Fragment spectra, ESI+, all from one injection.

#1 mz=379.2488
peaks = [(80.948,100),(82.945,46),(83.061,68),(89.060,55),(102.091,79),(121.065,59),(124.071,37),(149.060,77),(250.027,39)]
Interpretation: Best ion formula, uncertain: C22H35O5+. A better scan would help confirm this. Elutes at 11.3 min.

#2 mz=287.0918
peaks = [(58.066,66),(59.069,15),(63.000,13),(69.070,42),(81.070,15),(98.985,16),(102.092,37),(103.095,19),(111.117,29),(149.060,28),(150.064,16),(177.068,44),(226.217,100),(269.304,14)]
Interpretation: Low-mass fragments fit 102.092 C5H12NO+, 81.070 C6H9+, 69.070 C5H9+, 58.066 C3H8N+. Elutes at 16.4 min.

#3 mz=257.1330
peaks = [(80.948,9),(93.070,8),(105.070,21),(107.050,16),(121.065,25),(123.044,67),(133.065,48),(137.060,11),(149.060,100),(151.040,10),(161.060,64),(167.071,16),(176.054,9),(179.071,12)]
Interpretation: Formula candidates: C12H21N2O2S+, score 0.13. Low-mass fragments fit 137.060 C8H9O2+, 123.044 C7H7O2+, 121.065 C8H9O+, 107.050 C7H7O+, 105.070 C8H9+, 93.070 C7H9+. Elutes at 11.0 min.

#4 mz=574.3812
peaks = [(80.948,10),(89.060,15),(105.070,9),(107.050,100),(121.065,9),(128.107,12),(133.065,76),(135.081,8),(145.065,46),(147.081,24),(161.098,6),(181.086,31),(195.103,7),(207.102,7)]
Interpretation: Formula candidates: C26H56NO12+, score 0.50. Assuming C26H56NO12+: peaks explained: 207.102 C12H15O3+, 195.103 C11H15O3+, 181.086 C10H13O3+, 147.081 C10H11O+, 145.065 C10H9O+, 135.081 C9H11O+, 133.065 C9H9O+, 121.065 C8H9O+, 107.050 C7H7O+, 105.070 C8H9+, 89.060 C4H9O2+. Elutes at 16.4 min.

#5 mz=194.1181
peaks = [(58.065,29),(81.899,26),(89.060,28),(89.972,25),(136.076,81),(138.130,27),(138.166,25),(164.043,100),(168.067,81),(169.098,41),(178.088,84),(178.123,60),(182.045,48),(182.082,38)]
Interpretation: C11H16NO2+; most likely C11H15NO2 as [M+H]+. No structure assigned. Some main peaks are unassigned, so the spectrum may be mixed. Elutes at 10.6 min.

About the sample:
Acquired on: Q Exactive
Preparation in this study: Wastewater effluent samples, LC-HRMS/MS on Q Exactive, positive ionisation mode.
Material: wastewater effluent
Method: positive mode LC-MS/MS Q Exactive
Data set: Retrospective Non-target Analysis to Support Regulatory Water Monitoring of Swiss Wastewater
Tags: wastewater, wastewater effluent
